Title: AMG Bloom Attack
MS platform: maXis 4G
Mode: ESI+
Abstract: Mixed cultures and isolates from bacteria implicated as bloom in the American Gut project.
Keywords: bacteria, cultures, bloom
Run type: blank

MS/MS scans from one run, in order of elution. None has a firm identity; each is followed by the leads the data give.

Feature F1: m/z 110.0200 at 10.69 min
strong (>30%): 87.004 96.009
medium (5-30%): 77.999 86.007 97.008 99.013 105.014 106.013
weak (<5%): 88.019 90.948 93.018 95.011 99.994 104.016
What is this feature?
Probably not a sample metabolite as such: magnesium adduct ion, MgC2H7O2Na+. A better scan would help confirm this. Confidence 0.80.

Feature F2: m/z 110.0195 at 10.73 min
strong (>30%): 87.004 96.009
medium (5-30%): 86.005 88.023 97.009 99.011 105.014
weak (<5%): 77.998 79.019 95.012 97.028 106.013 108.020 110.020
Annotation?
Probably not a sample metabolite as such: magnesium adduct ion, MgC2H7O2Na+. A better scan would help confirm this. Confidence 0.80.

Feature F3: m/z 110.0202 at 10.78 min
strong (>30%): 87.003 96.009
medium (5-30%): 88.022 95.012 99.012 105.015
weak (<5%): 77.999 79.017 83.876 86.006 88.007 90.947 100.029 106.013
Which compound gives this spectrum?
Probably not a sample metabolite as such: magnesium adduct ion, MgC2H4N3O+. A better scan would help confirm this. Confidence 0.90.

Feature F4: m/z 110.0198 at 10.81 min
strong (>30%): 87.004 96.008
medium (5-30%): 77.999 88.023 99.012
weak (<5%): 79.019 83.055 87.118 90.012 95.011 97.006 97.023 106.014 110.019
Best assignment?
Probably not a sample metabolite as such: magnesium adduct ion, MgC2H7O2Na+. A better scan would help confirm this. Confidence 0.80.

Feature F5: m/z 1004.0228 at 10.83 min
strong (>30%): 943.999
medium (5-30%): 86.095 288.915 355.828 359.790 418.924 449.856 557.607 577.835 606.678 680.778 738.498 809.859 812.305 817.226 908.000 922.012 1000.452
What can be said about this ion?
Mass differences fit C2H4O2 to 943.999.

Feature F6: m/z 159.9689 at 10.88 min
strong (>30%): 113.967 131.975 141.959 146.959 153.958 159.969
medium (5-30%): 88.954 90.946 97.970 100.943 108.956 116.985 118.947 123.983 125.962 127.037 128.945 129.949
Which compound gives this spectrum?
Likely inorganic or metal-containing ion. A better scan would help confirm this. Confidence 0.78.

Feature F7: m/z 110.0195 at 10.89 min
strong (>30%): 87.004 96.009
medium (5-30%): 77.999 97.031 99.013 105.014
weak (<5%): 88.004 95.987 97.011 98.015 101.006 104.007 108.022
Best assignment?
Probably not a sample metabolite as such: magnesium adduct ion, MgC2H7O2Na+. Confidence 0.81.

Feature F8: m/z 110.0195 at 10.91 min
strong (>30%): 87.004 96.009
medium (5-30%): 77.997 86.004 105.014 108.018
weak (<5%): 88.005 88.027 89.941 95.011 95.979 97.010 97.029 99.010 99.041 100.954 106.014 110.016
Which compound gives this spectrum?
Probably not a sample metabolite as such: magnesium adduct ion, MgC2H7O2Na+. A better scan would help confirm this. Confidence 0.80.
